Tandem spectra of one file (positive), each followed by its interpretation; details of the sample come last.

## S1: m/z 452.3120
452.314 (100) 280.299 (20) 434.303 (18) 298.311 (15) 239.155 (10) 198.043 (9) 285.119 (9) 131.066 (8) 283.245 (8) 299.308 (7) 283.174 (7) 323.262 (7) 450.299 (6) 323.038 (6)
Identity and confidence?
Neutral losses: H2O to 434.303. Candidate ion formulas, none certain: C24H42N3O5+ 0.39. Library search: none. Observed at 371 s.

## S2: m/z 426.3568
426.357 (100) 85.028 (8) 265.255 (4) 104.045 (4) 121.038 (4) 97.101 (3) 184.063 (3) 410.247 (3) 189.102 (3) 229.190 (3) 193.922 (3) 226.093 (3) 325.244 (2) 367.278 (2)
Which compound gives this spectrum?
Tentative composition C25H48NO4+. Observed at 371 s.

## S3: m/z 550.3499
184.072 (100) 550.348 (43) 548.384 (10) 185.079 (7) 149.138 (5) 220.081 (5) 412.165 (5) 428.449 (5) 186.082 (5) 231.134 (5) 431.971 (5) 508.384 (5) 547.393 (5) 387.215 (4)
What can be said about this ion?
Ion C27H53NO8P+, likely [M+H]+ of C27H52NO8P; structure open. Observed at 375 s.
Annotated peaks: m/z 550.348 precursor | m/z 387.215 C16H36O8P+ (C11H17N lost) | m/z 184.072 C5H15NO4P+

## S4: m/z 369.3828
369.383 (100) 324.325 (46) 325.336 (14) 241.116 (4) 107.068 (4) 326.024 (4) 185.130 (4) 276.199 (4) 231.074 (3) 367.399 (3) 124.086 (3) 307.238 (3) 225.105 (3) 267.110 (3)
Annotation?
Ion C23H49N2O+, likely [M+H]+ of C23H48N2O; structure open. Observed at 379 s.
Candidates for C23H48N2O [M+H]+, with the chance of each: Stearamidopropyl dimethylamine, CCCCCCCCCCCCCCCCCC(=O)NCCCN(C)C, p=0.32 | N-[3-(dimethylamino)propyl]-16-methylheptadecanamide, CC(C)CCCCCCCCCCCCCCC(=O)NCCCN(C)C, p=0.13 | not listed, p=0.55
Annotated peaks: m/z 369.383 precursor | m/z 324.325 C21H42NO+ (C2H7N lost)

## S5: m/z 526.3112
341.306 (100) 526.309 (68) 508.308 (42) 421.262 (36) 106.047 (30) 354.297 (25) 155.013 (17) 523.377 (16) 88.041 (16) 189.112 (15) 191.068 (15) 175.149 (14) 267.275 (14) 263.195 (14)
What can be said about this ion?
Tentative composition C24H49NO9P+. A better scan would help confirm this. Observed at 380 s.

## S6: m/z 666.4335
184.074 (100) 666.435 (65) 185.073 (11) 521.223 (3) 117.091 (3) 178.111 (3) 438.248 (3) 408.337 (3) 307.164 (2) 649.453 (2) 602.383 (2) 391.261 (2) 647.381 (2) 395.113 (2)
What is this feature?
Likely the lipid PC 25:1;O2 (C33H64NO10P, [M+H]+). Observed at 387 s.
Annotated peaks: m/z 666.435 precursor | m/z 184.074 C5H15NO4P+

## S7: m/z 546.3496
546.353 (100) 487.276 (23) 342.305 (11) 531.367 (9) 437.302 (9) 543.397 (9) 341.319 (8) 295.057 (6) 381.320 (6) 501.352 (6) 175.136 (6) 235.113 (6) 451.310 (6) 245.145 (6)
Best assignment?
Tentative composition C26H54NNaO7P+. A better scan would help confirm this. Observed at 388 s.
Annotated peaks: m/z 546.353 precursor | m/z 487.276 C23H45NaO7P+ (C3H9N lost) | m/z 437.302 C22H46O6P+ (C4H8NNaO lost) | m/z 175.136 C12H17N+•

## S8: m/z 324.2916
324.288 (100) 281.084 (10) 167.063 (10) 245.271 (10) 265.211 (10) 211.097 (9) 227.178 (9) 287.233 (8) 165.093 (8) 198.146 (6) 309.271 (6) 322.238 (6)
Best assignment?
Tentative composition C20H38NO2+. A better scan would help confirm this. Observed at 389 s.

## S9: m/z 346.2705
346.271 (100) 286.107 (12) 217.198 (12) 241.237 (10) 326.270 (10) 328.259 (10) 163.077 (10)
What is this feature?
Tentative composition C20H37NNaO2+. Another ion of the same compound would help confirm this. Observed at 390 s.

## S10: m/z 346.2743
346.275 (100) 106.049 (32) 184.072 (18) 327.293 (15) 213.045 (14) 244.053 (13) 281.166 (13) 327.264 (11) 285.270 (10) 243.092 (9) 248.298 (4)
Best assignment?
Neutral losses: H3PO4 to 248.298. By mass alone: 106.049 C3H8NO3+. No formula scored well. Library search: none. Observed at 390 s.

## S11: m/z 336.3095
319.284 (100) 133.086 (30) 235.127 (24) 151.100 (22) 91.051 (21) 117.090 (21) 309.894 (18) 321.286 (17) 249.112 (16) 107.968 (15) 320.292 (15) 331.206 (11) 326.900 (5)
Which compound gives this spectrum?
Composition C18H42NO4+; not identified further. A better scan would help confirm this. Observed at 399 s.

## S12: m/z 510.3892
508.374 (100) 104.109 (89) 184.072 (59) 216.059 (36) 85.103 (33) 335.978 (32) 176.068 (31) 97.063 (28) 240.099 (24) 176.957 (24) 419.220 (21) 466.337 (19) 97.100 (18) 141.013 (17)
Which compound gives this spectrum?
By mass alone: 97.100 C7H13+. No formula scored well. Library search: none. Observed at 399 s.

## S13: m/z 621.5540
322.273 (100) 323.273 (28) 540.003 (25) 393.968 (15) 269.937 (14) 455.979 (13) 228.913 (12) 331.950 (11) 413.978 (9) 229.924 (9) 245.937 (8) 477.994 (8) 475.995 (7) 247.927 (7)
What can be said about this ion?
Tentative composition C36H74N2NaO4+. Another ion of the same compound would help confirm this. Observed at 405 s.

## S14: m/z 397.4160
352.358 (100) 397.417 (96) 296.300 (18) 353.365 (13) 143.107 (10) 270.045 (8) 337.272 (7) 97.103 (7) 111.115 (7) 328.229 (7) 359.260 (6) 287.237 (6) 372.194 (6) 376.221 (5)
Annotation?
Ion C25H53N2O+, likely [M+H]+ of C25H52N2O; structure open. Observed at 408 s.
Annotated peaks: m/z 397.417 precursor | m/z 352.358 C23H46NO+ (C2H7N lost)

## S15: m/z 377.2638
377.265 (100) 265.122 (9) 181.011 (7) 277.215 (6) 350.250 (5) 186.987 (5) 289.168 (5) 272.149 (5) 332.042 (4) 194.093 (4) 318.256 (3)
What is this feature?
Tentative composition C21H38NaO4+. Another ion of the same compound would help confirm this. Observed at 410 s.

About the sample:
Organism: Homo sapiens
Instrument: maXis
Preparation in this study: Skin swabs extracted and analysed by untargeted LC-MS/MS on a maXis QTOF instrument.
Clinical group: psoriasis
Material: skin swab
Title: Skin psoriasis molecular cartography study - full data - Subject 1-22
Keywords: Skin, Psoriasis
MassIVE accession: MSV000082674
